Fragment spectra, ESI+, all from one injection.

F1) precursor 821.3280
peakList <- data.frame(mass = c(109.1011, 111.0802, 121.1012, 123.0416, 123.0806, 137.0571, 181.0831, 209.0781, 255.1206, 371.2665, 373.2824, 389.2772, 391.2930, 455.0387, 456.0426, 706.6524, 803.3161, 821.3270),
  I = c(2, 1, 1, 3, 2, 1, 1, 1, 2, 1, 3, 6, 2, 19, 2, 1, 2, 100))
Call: By mass alone: 123.0806 C8H11O+, 121.1012 C9H13+, 109.1011 C8H13+. Observed at 8.1 min.

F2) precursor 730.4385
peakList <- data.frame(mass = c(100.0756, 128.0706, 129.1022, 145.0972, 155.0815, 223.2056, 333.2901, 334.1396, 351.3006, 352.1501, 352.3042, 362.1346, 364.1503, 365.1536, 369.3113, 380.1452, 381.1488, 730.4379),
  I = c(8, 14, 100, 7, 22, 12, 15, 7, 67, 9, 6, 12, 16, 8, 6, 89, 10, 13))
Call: Ion C38H60N5O9+, likely [M+H]+ of C38H59N5O9; structure open. (p = 0.81). Observed at 7.9 min.
Peaks: 100.0756: C5H10NO+ | 128.0706: C6H10NO2+ | 129.1022: C6H13N2O+ | 145.0972: C6H13N2O2+ | 155.0815: C7H11N2O2+ | 223.2056: C15H27O+ | 333.2901: C21H37N2O+ | 334.1396: C16H20N3O5+ | 351.3006: C21H39N2O2+ | 352.1501: C16H22N3O6+ | 362.1346: C17H20N3O6+ | 364.1503: C17H22N3O6+ | 369.3113: C21H41N2O3+ | 730.4379: C38H60N5O9+ (precursor)

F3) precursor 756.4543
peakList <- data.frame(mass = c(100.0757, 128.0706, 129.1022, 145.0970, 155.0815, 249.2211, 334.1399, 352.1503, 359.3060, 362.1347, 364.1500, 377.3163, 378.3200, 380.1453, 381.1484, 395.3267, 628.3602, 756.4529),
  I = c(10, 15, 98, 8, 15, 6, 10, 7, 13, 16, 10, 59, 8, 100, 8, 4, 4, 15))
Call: Ion C40H62N5O9+, likely [M+H]+ of C40H61N5O9; structure open. (p = 0.77). Observed at 8.0 min.
Peaks: 100.0757: C5H10NO+ | 128.0706: C6H10NO2+ | 129.1022: C6H13N2O+ | 145.0970: C6H13N2O2+ | 155.0815: C7H11N2O2+ | 249.2211: C17H29O+ | 334.1399: C16H20N3O5+ | 352.1503: C16H22N3O6+ | 359.3060: C23H39N2O+ | 362.1347: C17H20N3O6+ | 364.1500: C17H22N3O6+ | 377.3163: C23H41N2O2+ | 395.3267: C23H43N2O3+ | 756.4529: C40H62N5O9+ (precursor)

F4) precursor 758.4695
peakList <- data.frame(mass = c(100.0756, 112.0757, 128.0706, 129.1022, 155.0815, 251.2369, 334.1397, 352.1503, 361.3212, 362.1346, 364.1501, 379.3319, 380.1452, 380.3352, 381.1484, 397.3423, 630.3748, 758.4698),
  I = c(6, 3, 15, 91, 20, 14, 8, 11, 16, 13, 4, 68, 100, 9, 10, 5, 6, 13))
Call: Ion C40H64N5O9+, likely [M+H]+ of C40H63N5O9; structure open. (p = 0.77). Observed at 8.1 min.
Peaks: 100.0756: C5H10NO+ | 128.0706: C6H10NO2+ | 129.1022: C6H13N2O+ | 155.0815: C7H11N2O2+ | 251.2369: C17H31O+ | 334.1397: C16H20N3O5+ | 352.1503: C16H22N3O6+ | 361.3212: C23H41N2O+ | 362.1346: C17H20N3O6+ | 364.1501: C17H22N3O6+ | 379.3319: C23H43N2O2+ | 397.3423: C23H45N2O3+ | 630.3748: C34H52N3O8+ | 758.4698: C40H64N5O9+ (precursor)

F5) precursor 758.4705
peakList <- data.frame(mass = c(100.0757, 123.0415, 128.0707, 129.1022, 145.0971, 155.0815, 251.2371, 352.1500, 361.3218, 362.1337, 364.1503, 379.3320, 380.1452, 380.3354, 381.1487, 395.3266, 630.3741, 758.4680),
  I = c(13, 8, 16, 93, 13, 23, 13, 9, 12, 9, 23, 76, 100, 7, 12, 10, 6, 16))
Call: Ion C40H64N5O9+, likely [M+H]+ of C40H63N5O9; structure open. (p = 0.77). Observed at 8.2 min.
Peaks: 100.0757: C5H10NO+ | 128.0707: C6H10NO2+ | 129.1022: C6H13N2O+ | 145.0971: C6H13N2O2+ | 155.0815: C7H11N2O2+ | 251.2371: C17H31O+ | 352.1500: C16H22N3O6+ | 361.3218: C23H41N2O+ | 362.1337: C17H20N3O6+ | 364.1503: C17H22N3O6+ | 379.3320: C23H43N2O2+ | 395.3266: C23H43N2O3+ | 630.3741: C34H52N3O8+ | 758.4680: C40H64N5O9+ (precursor)

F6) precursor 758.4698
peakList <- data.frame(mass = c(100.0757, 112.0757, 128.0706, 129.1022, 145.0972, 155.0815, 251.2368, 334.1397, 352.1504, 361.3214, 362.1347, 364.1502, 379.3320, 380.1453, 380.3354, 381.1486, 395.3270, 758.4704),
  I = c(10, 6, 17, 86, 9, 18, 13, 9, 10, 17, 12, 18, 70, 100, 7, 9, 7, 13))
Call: Ion C40H64N5O9+, likely [M+H]+ of C40H63N5O9; structure open. (p = 0.77). Observed at 8.1 min.
Peaks: 100.0757: C5H10NO+ | 112.0757: C6H10NO+ | 128.0706: C6H10NO2+ | 129.1022: C6H13N2O+ | 145.0972: C6H13N2O2+ | 155.0815: C7H11N2O2+ | 251.2368: C17H31O+ | 334.1397: C16H20N3O5+ | 352.1504: C16H22N3O6+ | 361.3214: C23H41N2O+ | 362.1347: C17H20N3O6+ | 364.1502: C17H22N3O6+ | 379.3320: C23H43N2O2+ | 395.3270: C23H43N2O3+ | 758.4704: C40H64N5O9+ (precursor)

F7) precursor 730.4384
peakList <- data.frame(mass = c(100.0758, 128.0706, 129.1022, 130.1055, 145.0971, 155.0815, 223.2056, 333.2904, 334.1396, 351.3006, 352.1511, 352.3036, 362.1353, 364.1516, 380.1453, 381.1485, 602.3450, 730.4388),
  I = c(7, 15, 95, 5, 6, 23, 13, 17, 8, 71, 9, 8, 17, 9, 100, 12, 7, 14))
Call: Ion C38H60N5O9+, likely [M+H]+ of C38H59N5O9; structure open. (p = 0.81). Observed at 8.1 min.
Peaks: 100.0758: C5H10NO+ | 128.0706: C6H10NO2+ | 129.1022: C6H13N2O+ | 145.0971: C6H13N2O2+ | 155.0815: C7H11N2O2+ | 223.2056: C15H27O+ | 333.2904: C21H37N2O+ | 334.1396: C16H20N3O5+ | 351.3006: C21H39N2O2+ | 352.1511: C16H22N3O6+ | 362.1353: C17H20N3O6+ | 730.4388: C38H60N5O9+ (precursor)

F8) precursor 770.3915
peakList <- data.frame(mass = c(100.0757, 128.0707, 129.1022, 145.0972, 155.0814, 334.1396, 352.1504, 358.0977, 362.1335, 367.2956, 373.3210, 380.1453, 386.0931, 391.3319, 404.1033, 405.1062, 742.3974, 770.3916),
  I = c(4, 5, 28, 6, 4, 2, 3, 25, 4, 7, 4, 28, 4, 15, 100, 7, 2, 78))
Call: By mass alone: 145.0972 C6H13N2O2+, 128.0707 C6H10NO2+. Observed at 8.0 min.

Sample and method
Species: Streptomyces sp.
MS platform: Q Exactive
Preparation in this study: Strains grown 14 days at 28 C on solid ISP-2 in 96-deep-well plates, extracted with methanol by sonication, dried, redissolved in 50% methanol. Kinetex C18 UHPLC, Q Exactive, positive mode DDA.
Run details: medium: ISP-2 agar; material: culture extract; method: C18 reversed phase, positive mode DDA, Q Exactive; extract: methanol; time: 14 days
Dataset: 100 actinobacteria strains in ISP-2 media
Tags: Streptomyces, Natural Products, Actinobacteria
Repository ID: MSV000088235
